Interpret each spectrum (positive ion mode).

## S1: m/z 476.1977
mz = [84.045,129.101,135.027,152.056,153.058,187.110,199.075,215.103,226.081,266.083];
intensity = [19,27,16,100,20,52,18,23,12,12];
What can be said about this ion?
C18H30N5O10+; most likely C18H29N5O10 as [M+H]+. No structure assigned. Class: Polypeptides. This scan alone may not settle the call. (p = 0.88). Elutes at 0.5 min.
Peak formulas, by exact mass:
m/z 226.081 C9H12N3O4+
m/z 215.103 C9H15N2O4+
m/z 199.075 C13H11O2+
m/z 187.110 C13H15O+
m/z 152.056 C5H6N5O+
m/z 84.045 C4H6NO+
Chance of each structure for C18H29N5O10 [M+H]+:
CC(C)C(NC(=O)C(N)CC(=O)O)C(=O)NC(CCC(=O)O)C(=O)NC(CC(N)=O)C(=O)O (in silico) (15%)
something else (85%)

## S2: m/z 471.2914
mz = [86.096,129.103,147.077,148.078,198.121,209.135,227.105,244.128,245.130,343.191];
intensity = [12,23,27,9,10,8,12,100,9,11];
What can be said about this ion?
C21H39N6O6+; most likely C21H38N6O6 as [M+H]+. No structure assigned. This scan alone may not settle the call. (p = 0.88). Elutes at 0.5 min.
Peak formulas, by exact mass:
m/z 244.128 C10H18N3O4+
m/z 129.103 C6H13N2O+
m/z 86.096 C5H12N+
Chance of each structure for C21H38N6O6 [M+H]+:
CC(C)C(NC(=O)C(N)CCCCN)C(=O)N1CCCC1C(=O)NC(CCC(N)=O)C(=O)O (in silico) (14%)
something else (86%)

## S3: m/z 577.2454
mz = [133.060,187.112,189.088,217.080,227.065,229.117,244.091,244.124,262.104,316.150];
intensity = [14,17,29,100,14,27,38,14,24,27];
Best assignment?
C22H37N6O12+; most likely C22H36N6O12 as [M+H]+. No structure assigned. Class: Carboxylic acids and derivatives. (p = 0.87). Elutes at 0.6 min.
Peak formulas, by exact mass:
m/z 316.150 C13H22N3O6+
m/z 262.104 C9H16N3O6+
m/z 244.124 C5H18N5O6+
m/z 244.091 C9H14N3O5+
m/z 227.065 C9H11N2O5+
m/z 217.080 C8H13N2O5+
m/z 187.112 C13H15O+
m/z 133.060 C4H9N2O3+

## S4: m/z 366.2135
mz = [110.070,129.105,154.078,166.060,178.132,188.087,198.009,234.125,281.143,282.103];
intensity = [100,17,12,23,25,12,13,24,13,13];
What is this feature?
Best ion formula, uncertain: C17H28N5O4+. (p = 0.58). Elutes at 1.4 min.
Peak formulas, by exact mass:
m/z 178.132 C10H16N3+
m/z 166.060 C7H8N3O2+
m/z 110.070 C5H8N3+
Chance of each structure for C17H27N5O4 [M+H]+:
CCC(C)C(N)C(=O)NC(Cc1cnc[nH]1)C(=O)N1CCCC1C(=O)O (14%)
CCC(C)C(NC(=O)C(N)Cc1cnc[nH]1)C(=O)N1CCCC1C(=O)O (8%)
CC(C)CC(NC(=O)C(Cc1cnc[nH]1)NC(=O)C1CCCN1)C(=O)O (8%)
CCC(C)C(NC(=O)C(Cc1cnc[nH]1)NC(=O)C1CCCN1)C(=O)O (6%)
CC(C)CC(NC(=O)C1CCCN1C(=O)C(N)Cc1cnc[nH]1)C(=O)O (5%)
something else (59%)

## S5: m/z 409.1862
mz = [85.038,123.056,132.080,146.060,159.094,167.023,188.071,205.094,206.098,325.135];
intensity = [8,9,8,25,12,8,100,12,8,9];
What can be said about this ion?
C22H25N4O4+; most likely C22H24N4O4 as [M+H]+. No structure assigned. (p = 0.85). Elutes at 2.2 min.
Peak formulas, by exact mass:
m/z 205.094 C6H13N4O4+
m/z 188.071 C11H10NO2+
m/z 146.060 C9H8NO+
m/z 132.080 C9H10N+
m/z 123.056 C6H7N2O+
m/z 85.038 C3H5N2O+

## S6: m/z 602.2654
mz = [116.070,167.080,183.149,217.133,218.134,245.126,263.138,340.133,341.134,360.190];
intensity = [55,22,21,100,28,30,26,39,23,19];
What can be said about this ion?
C29H40N5O7S+; most likely C29H39N5O7S as [M+H]+. No structure assigned. This scan alone may not settle the call. (p = 0.90). Elutes at 4.2 min.
Peak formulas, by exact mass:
m/z 263.138 C14H19N2O3+
m/z 217.133 C13H17N2O+
m/z 183.149 C10H19N2O+
m/z 116.070 C5H10NO2+
Chance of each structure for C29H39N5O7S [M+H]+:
CSCCC(NC(=O)C1CCC(=O)N1)C(=O)N1CCCC1C(=O)NC(Cc1ccccc1)C(=O)N1CCCC1C(=O)O (in silico) (12%)
something else (88%)

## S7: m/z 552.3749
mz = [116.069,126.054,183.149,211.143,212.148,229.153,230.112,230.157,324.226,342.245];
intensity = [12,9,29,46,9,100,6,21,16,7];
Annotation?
C28H50N5O6+; most likely C28H49N5O6 as [M+H]+. No structure assigned. (p = 0.90). Elutes at 4.3 min.
Peak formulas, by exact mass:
m/z 324.226 C17H30N3O3+
m/z 230.112 C9H16N3O4+
m/z 229.153 C11H21N2O3+
m/z 211.143 C11H19N2O2+
m/z 183.149 C10H19N2O+
m/z 126.054 C6H8NO2+
Chance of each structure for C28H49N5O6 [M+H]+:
CCC(C)C(N)C(=O)N1CCCC1C(=O)NC(C(=O)N1CCCC1C(=O)NC(C(=O)O)C(C)CC)C(C)CC (in silico) (16%)
CC(C)CC(N)C(=O)N1CCCC1C(=O)NC(CC(C)C)C(=O)N1CCCC1C(=O)NC(CC(C)C)C(=O)O (7%)
something else (77%)

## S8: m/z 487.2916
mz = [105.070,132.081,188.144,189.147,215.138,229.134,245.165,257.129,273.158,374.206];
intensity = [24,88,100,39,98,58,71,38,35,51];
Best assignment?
C26H39N4O5+; most likely C26H38N4O5 as [M+H]+. No structure assigned. This scan alone may not settle the call. (p = 0.71). Elutes at 4.4 min.
Peak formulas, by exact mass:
m/z 374.206 C20H28N3O4+
m/z 273.158 C16H21N2O2+
m/z 257.129 C15H17N2O2+
m/z 245.165 C15H21N2O+
m/z 229.134 C14H17N2O+
m/z 215.138 C10H19N2O3+
m/z 188.144 C13H18N+
m/z 132.081 C9H10N+
m/z 105.070 C8H9+

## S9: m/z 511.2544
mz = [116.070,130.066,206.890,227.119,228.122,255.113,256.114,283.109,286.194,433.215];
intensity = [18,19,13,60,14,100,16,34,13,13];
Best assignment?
C27H35N4O6+; most likely C27H34N4O6 as [M+H]+. No structure assigned. This scan alone may not settle the call. (p = 0.89). Elutes at 4.7 min.
Peak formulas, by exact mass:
m/z 283.109 C16H15N2O3+
m/z 255.113 C15H15N2O2+
m/z 227.119 C14H15N2O+
m/z 116.070 C5H10NO2+

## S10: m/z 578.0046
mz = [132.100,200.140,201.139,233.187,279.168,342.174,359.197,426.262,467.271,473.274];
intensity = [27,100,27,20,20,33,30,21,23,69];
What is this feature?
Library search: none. No formula scored well. Elutes at 4.8 min.

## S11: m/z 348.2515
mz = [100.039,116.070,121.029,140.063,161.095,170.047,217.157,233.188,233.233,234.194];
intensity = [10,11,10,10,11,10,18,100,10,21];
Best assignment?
Best ion formula, uncertain: C21H34NO3+. (p = 0.58). Elutes at 4.9 min.
Peak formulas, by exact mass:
m/z 233.188 C16H25O+
m/z 217.157 C15H21O+
m/z 161.095 C11H13O+
m/z 121.029 C7H5O2+
m/z 116.070 C5H10NO2+
m/z 100.039 C4H6NO2+

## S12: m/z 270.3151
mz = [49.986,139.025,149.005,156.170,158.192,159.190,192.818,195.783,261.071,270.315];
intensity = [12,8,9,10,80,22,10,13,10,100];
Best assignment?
Composition C18H40N+; not identified further. This scan alone may not settle the call. Elutes at 6.6 min.

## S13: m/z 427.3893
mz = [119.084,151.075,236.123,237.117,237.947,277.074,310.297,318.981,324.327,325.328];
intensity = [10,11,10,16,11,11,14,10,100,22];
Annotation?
Best ion formula, uncertain: C25H51N2O3+. (p = 0.58). Elutes at 7.4 min.
Peak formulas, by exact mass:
m/z 324.327 C21H42NO+
m/z 151.075 C9H11O2+
Chance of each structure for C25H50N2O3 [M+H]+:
carboxymethyl-dimethyl-[3-(octadecanoylamino)propyl]azanium, CCCCCCCCCCCCCCCCCC(=O)NCCC[N+](C)(C)CC(=O)[O-] (37%)
something else (63%)

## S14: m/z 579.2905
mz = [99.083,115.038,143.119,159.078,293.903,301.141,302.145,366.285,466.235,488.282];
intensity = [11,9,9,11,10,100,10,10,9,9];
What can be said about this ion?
Best ion formula, uncertain: C32H44NaO8+. This scan alone may not settle the call. (p = 0.81). Elutes at 7.4 min.
Peak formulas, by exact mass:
m/z 159.078 C9H12NaO+
m/z 115.038 C5H7O3+

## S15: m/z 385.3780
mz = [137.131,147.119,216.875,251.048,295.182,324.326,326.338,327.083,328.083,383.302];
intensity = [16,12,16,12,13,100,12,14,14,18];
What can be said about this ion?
Best ion formula, uncertain: C23H49N2O2+. This scan alone may not settle the call. Elutes at 7.7 min.

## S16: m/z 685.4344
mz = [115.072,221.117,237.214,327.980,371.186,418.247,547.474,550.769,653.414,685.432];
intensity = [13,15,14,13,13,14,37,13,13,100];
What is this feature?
Composition C42H63NaO4P+; not identified further. This ion alone may not settle the call. Some main peaks are unassigned, so the spectrum may be mixed. Elutes at 8.0 min.

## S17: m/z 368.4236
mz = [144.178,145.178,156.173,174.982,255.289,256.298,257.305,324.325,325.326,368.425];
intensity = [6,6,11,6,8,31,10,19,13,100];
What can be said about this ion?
C25H54N+; most likely C25H54N as [M]+. No structure assigned. Elutes at 8.3 min.

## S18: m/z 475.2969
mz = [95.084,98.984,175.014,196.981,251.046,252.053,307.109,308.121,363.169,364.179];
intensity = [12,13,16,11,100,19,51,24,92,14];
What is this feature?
C28H44O4P+; most likely C28H43O4P as [M+H]+. No structure assigned. Class: Organic phosphoric acids and derivatives. (p = 0.79). Elutes at 8.5 min.
Peak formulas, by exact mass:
m/z 363.169 C20H28O4P+
m/z 307.109 C16H20O4P+
m/z 251.046 C12H12O4P+
m/z 175.014 C6H8O4P+
m/z 98.984 H4O4P+
m/z 95.084 C7H11+
Chance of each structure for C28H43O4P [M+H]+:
CC(C)(C)CC(C)(C)c1ccc(OP(=O)(O)Oc2ccc(C(C)(C)CC(C)(C)C)cc2)cc1 (20%)
bis(4-tert-butylphenyl) 2-ethylhexyl phosphate, CCCCC(CC)COP(=O)(Oc1ccc(C(C)(C)C)cc1)Oc1ccc(C(C)(C)C)cc1 (17%)
bis(4-octylphenyl) hydrogen phosphate, CCCCCCCCc1ccc(OP(=O)(O)Oc2ccc(CCCCCCCC)cc2)cc1 (5%)
bis(2,4-ditert-butylphenyl) hydrogen phosphate, CC(C)(C)c1ccc(OP(=O)(O)Oc2ccc(C(C)(C)C)cc2C(C)(C)C)c(C(C)(C)C)c1 (5%)
2-hexyldecyl diphenyl phosphate, CCCCCCCCC(CCCCCC)COP(=O)(Oc1ccccc1)Oc1ccccc1 (4%)
something else (49%)

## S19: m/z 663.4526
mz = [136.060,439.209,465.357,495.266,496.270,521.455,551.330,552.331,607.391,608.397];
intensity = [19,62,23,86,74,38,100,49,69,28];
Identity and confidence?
Tentatively Tris(2,4-di-tert-butylphenyl)phosphate, CC(C)(C)c1ccc(OP(=O)(Oc2ccc(C(C)(C)C)cc2C(C)(C)C)Oc2ccc(C(C)(C)C)cc2C(C)(C)C)c(C(C)(C)C)c1 (C42H63O4P, [M+H]+). Elutes at 8.5 min.

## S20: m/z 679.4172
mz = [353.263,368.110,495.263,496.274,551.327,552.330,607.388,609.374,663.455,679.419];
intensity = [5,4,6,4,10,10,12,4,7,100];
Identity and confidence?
Best ion formula, uncertain: C39H60NaO8+. This ion alone may not settle the call. Elutes at 8.5 min.

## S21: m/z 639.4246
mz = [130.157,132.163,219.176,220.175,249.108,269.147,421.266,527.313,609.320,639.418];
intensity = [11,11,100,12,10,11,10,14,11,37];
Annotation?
Best ion formula, uncertain: C39H59O7+. This ion alone may not settle the call. Elutes at 8.6 min.

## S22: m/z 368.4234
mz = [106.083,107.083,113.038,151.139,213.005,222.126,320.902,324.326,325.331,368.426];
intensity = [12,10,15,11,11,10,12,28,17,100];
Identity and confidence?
Best ion formula, uncertain: C25H54N+. This scan alone may not settle the call. Elutes at 8.6 min.

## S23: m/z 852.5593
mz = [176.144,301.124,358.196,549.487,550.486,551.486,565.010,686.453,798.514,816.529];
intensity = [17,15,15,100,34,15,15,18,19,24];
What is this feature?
Best ion formula, uncertain: C43H83NO13P+. (p = 0.58). Elutes at 8.8 min.
Peak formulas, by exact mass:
m/z 816.529 C43H79NO11P+ loss of 2 H2O
m/z 798.514 C39H77NO13P+ loss of C4H6
m/z 686.453 C33H69NO11P+
m/z 549.487 C35H65O4+
m/z 358.196 C14H33NO7P+
m/z 301.124 C21H17O2+
m/z 176.144 C12H18N+

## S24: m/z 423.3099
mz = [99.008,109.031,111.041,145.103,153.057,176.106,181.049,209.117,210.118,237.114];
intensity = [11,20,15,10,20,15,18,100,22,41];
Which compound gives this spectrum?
Best ion formula, uncertain: C25H43O5+. Elutes at 9.0 min.

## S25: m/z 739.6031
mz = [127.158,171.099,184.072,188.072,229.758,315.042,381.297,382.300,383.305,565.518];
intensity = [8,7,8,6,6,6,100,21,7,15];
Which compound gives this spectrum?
Composition C42H84NaO8+; not identified further. This scan alone may not settle the call. (p = 0.91). Elutes at 9.2 min.
Peak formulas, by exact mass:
m/z 171.099 C7H16NaO3+

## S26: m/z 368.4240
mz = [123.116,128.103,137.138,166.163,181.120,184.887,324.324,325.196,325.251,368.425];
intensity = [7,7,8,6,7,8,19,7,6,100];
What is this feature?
Best ion formula, uncertain: C25H54N+. This scan alone may not settle the call. Elutes at 9.3 min.

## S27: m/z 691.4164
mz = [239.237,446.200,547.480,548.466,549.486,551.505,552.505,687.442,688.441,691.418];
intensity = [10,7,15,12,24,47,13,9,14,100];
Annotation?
Best ion formula, uncertain: C40H60NaO8+. This ion alone may not settle the call. Some main peaks are unassigned, so the spectrum may be mixed. Elutes at 9.3 min.

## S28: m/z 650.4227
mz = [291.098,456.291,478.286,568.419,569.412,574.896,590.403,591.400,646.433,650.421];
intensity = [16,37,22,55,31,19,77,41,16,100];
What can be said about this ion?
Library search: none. No formula scored well. Precursor loses C2H4O2 to 590.403. Elutes at 9.3 min.

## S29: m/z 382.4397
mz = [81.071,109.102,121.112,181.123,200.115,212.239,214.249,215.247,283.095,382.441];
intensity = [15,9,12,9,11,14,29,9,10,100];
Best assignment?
Best ion formula, uncertain: C26H56N+. Elutes at 9.3 min.

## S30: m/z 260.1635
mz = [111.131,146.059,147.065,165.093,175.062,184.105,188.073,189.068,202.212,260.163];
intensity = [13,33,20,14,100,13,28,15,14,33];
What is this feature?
[M+H]+ of C16H21NO2; a weak lead is 2-heptyl-3-hydroxy-4(1H)-Quinolone, CCCCCCCc1nc2ccccc2c(O)c1O or something close to it. Elutes at 9.4 min.

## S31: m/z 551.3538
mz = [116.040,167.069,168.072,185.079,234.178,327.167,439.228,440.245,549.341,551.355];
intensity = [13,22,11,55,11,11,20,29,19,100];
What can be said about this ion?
Best ion formula, uncertain: C29H52NaO8+. This scan alone may not settle the call. Elutes at 9.4 min.

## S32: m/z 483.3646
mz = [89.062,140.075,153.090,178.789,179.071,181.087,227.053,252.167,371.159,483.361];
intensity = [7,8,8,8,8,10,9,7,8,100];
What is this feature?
Best ion formula, uncertain: C26H52NaO6+. This ion alone may not settle the call. Elutes at 9.7 min.

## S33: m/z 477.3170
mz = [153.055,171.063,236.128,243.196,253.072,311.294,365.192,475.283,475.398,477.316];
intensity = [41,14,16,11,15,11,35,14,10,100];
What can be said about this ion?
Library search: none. No formula scored well. Elutes at 9.7 min.

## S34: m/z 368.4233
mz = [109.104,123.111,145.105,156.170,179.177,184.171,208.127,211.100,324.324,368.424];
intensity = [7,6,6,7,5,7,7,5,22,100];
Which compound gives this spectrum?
Best ion formula, uncertain: C25H54N+. This scan alone may not settle the call. Elutes at 9.7 min.

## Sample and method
Source: Staphylococcus aureus
Instrument: maXis
Study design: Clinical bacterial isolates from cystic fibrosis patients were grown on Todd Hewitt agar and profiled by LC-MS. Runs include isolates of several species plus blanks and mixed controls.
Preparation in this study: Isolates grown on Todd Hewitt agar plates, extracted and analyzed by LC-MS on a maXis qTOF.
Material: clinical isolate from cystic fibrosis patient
Medium: Todd Hewitt agar
Project: CF Strains Todd Hewitt Agar
Repository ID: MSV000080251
